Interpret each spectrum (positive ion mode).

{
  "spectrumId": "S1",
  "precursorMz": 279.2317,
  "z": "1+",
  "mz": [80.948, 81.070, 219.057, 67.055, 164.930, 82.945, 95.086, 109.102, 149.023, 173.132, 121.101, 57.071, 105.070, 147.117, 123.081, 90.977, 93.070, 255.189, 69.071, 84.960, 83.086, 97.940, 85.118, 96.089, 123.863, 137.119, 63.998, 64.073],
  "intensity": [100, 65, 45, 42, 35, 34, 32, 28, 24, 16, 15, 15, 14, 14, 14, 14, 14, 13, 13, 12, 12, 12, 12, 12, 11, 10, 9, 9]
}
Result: The ion is C18H31O2+. It comes off at 4.4 min.

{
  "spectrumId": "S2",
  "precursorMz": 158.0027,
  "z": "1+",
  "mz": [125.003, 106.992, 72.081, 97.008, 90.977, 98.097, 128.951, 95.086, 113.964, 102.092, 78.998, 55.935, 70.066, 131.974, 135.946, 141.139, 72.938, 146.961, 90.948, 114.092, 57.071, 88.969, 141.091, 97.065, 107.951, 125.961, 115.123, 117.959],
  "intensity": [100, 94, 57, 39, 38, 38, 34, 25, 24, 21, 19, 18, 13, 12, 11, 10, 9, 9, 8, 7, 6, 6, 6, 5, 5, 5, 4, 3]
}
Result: Unknown. It comes off at 4.4 min.

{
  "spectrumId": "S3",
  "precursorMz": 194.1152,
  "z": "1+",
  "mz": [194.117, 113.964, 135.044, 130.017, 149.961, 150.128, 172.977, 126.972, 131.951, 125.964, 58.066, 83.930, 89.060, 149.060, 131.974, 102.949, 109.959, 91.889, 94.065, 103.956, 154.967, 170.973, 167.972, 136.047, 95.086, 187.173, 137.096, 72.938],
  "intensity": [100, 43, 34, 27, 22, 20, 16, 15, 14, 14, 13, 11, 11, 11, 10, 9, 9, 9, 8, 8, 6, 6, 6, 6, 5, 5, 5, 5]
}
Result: Likely inorganic or metal-containing ion. A better scan would help confirm this. Confidence 0.78. It comes off at 4.4 min.

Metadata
Organism: Homo sapiens
MS platform: Q Exactive
Study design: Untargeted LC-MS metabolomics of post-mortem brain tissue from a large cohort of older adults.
This injection: material: brain tissue
Study: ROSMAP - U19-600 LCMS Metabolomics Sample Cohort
Tags: brain
